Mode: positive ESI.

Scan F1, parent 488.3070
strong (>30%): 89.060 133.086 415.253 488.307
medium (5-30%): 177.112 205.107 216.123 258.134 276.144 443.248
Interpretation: [M+NH4]+ of C21H42O11; best candidate, uncertain: CCOC(=O)CCOCCOCCOCCOCCOCCOCCOCCOCCO. This scan alone may not settle the call. Retention 147 s.
Structure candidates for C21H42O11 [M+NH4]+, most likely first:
- CCOC(=O)CCOCCOCCOCCOCCOCCOCCOCCOCCO, p=55%
- none of these, p=45%
Peaks:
- 488.307 C21H46NO11+ (precursor)
- 443.248 C19H39O11+
- 415.253 C18H39O10+
- 258.134 C12H20NO5+
- 216.123 C10H18NO4+
- 205.107 C9H17O5+
- 177.112 C8H17O4+
- 133.086 C6H13O3+
- 89.060 C4H9O2+

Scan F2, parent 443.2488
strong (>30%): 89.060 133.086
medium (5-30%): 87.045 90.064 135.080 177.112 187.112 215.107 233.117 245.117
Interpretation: C19H39O11+; most likely C19H38O11 as [M+H]+. No structure assigned. Retention 148 s.
Structure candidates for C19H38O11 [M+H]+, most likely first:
- O=C(O)CCOCCOCCOCCOCCOCCOCCOCCOCCO, p=18%
- COC(=O)COCCOCCOCCOCCOCCOCCOCCOCCO, p=6%
- none of these, p=76%
Peaks:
- 233.117 C14H17O3+
- 215.107 C14H15O2+
- 187.112 C13H15O+
- 177.112 C8H17O4+
- 135.080 C9H11O+
- 133.086 C6H13O3+
- 89.060 C4H9O2+
- 87.045 C4H7O2+

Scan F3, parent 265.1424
strong (>30%): 99.044 265.142
medium (5-30%): 85.065 93.070 109.065 121.101 149.096 167.107 189.127 249.112
Interpretation: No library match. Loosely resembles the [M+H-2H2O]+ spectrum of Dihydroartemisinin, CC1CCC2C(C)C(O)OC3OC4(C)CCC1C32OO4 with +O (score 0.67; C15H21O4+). Ranked ion formulas (unconfirmed): C15H21O4+ (score 0.86, explains 100%). Assuming C15H21O4+: assigned ions: 249.112 C14H17O4+, 189.127 C13H17O+, 167.107 C10H15O2+, 149.096 C10H13O+, 121.101 C9H13+, 109.065 C7H9O+, 99.044 C5H7O2+, 93.070 C7H9+, 85.065 C5H9O+. Retention 148 s.

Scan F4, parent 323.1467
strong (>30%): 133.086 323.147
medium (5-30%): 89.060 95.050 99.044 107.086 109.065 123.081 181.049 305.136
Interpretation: C15H24NaO6+; most likely C15H24O6 as [M+Na]+. No structure assigned. Retention 148 s.
Peaks:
- 323.147 C15H24NaO6+ (precursor)
- 305.136 C15H22NaO5+
- 181.049 C9H9O4+
- 133.086 C6H13O3+
- 109.065 C7H9O+
- 107.086 C8H11+
- 99.044 C5H7O2+
- 95.050 C6H7O+
- 89.060 C4H9O2+

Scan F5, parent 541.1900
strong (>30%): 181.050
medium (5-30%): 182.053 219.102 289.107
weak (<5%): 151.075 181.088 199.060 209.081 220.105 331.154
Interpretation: C23H34NaO13+; most likely C23H34O13 as [M+Na]+. No structure assigned. This scan alone may not settle the call. Retention 149 s.
Peaks:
- 219.102 C13H15O3+
- 209.081 C11H13O4+
- 199.060 C9H11O5+
- 181.050 C9H9O4+
- 151.075 C9H11O2+

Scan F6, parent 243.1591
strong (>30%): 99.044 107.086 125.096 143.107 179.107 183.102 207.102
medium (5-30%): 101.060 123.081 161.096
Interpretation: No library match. No confident formula. Fragments with one fitting formula: 107.086 C8H11+, 101.060 C5H9O2+, 99.044 C5H7O2+. Retention 150 s.

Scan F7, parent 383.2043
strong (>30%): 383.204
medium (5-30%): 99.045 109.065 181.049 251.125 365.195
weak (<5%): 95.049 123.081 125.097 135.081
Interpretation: Tentative composition C18H32NaO7+. Retention 150 s.
Peaks:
- 383.204 C18H32NaO7+ (precursor)
- 365.195 C18H30NaO6+
- 251.125 C12H20NaO4+
- 181.049 C9H9O4+
- 135.081 C9H11O+
- 125.097 C8H13O+
- 109.065 C7H9O+
- 99.045 C5H7O2+
- 95.049 C6H7O+

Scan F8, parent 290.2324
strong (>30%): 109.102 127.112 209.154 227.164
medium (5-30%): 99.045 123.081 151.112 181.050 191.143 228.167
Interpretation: C15H32NO4+; most likely C15H28O4 as [M+NH4]+. No structure assigned. Retention 151 s.
Peaks:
- 227.164 C13H23O3+
- 209.154 C13H21O2+
- 191.143 C13H19O+
- 151.112 C10H15O+
- 127.112 C8H15O+
- 109.102 C8H13+
- 99.045 C5H7O2+

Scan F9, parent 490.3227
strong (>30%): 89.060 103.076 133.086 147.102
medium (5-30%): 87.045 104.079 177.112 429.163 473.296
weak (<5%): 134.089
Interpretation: Likely COCCOCCOCCOCCOCCOCCOCCOCCOCCOCCO (C21H44O11, [M+NH4]+). Class: Organooxygen compounds. Retention 151 s.
Structure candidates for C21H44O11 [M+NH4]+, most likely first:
- COCCOCCOCCOCCOCCOCCOCCOCCOCCOCCO, p=75%
- none of these, p=25%
Peaks:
- 473.296 C21H45O11+
- 177.112 C8H17O4+
- 147.102 C7H15O3+
- 133.086 C6H13O3+
- 103.076 C5H11O2+
- 89.060 C4H9O2+
- 87.045 C4H7O2+

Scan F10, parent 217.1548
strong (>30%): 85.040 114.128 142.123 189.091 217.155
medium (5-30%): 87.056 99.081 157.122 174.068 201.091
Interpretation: Tentative composition C10H21N2O3+. Retention 154 s.
Peaks:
- 217.155 C10H21N2O3+ (precursor)
- 157.122 C9H17O2+
- 142.123 C8H16NO+
- 114.128 C7H16N+
- 99.081 C6H11O+
- 87.056 C3H7N2O+
- 85.040 C3H5N2O+

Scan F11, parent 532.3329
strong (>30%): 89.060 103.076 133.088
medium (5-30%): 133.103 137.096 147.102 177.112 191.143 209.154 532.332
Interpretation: C23H50NO12+; most likely C23H46O12 as [M+NH4]+. No structure assigned. Retention 154 s.
Peaks:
- 532.332 C23H50NO12+ (precursor)
- 209.154 C13H21O2+
- 191.143 C13H19O+
- 177.112 C8H17O4+
- 147.102 C7H15O3+
- 137.096 C9H13O+
- 103.076 C5H11O2+
- 89.060 C4H9O2+

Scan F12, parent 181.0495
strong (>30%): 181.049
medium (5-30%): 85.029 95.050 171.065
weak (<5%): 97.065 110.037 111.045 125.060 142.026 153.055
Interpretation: [M+H-H2O]+ of C9H10O5; best candidate, uncertain: Syringic acid, COc1cc(C(=O)O)cc(OC)c1O. Retention 154 s.
Structure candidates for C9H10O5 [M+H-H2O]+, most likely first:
- Syringic acid, COc1cc(C(=O)O)cc(OC)c1O, p=57%
- 3-Hydroxy-4,5-dimethoxybenzoic acid, COc1cc(C(=O)O)cc(O)c1OC, p=4%
- none of these, p=39%
Peaks:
- 181.049 C9H9O4+ (precursor)
- 153.055 C8H9O3+
- 142.026 C6H6O4+•
- 125.060 C7H9O2+
- 111.045 C6H7O2+
- 110.037 C6H6O2+•
- 97.065 C6H9O+
- 95.050 C6H7O+
- 85.029 C4H5O2+

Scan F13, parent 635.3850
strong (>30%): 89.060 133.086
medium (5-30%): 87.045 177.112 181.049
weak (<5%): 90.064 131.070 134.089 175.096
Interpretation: Likely HO-PEG14-OH, OCCOCCOCCOCCOCCOCCOCCOCCOCCOCCOCCOCCOCCOCCO (C28H58O15, [M+H]+). Retention 155 s.
Structure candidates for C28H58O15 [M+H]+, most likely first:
- HO-PEG14-OH, OCCOCCOCCOCCOCCOCCOCCOCCOCCOCCOCCOCCOCCOCCO, p=83%
- none of these, p=17%
Peaks:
- 181.049 C9H9O4+
- 177.112 C8H17O4+
- 133.086 C6H13O3+
- 131.070 C6H11O3+
- 89.060 C4H9O2+
- 87.045 C4H7O2+

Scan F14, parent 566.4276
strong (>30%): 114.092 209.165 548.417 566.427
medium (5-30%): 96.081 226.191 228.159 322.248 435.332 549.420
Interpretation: [M+H]+ of C30H55N5O5; best candidate, uncertain: O=C1CCCCCNC(=O)CCCCCNC(=O)CCCCCNC(=O)CCCCCNC(=O)CCCCCN1. Retention 155 s.
Structure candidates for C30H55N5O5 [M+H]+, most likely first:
- O=C1CCCCCNC(=O)CCCCCNC(=O)CCCCCNC(=O)CCCCCNC(=O)CCCCCN1, p=57%
- none of these, p=43%
Peaks:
- 566.427 C30H56N5O5+ (precursor)
- 548.417 C30H54N5O4+
- 435.332 C24H43N4O3+
- 322.248 C18H32N3O2+
- 228.159 C12H22NO3+
- 226.191 C12H24N3O+
- 209.165 C12H21N2O+
- 114.092 C6H12NO+
- 96.081 C6H10N+

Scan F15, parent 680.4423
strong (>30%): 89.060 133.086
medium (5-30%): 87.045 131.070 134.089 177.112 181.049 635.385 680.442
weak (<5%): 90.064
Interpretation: C30H66NO15+; most likely C30H62O15 as [M+NH4]+. No structure assigned. Class: Organooxygen compounds. Retention 155 s.
Structure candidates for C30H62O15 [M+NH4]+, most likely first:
- CCOCCOCCOCCOCCOCCOCCOCCOCCOCCOCCOCCOCCOCCOCCO, p=43%
- OCCOCCOCCOCCOCCOCCOCCCCOCCOCCOCCOCCOCCOCCOCCO, p=17%
- none of these, p=40%
Peaks:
- 680.442 C30H66NO15+ (precursor)
- 635.385 C28H59O15+
- 181.049 C9H9O4+
- 177.112 C8H17O4+
- 133.086 C6H13O3+
- 131.070 C6H11O3+
- 89.060 C4H9O2+
- 87.045 C4H7O2+

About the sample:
Listed for the study as a whole: Homo sapiens, environmental samples
Acquired on: Orbitrap (Q-Exactive)
Study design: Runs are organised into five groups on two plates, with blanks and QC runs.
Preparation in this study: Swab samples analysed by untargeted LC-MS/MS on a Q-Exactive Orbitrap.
This injection: material: swab
MassIVE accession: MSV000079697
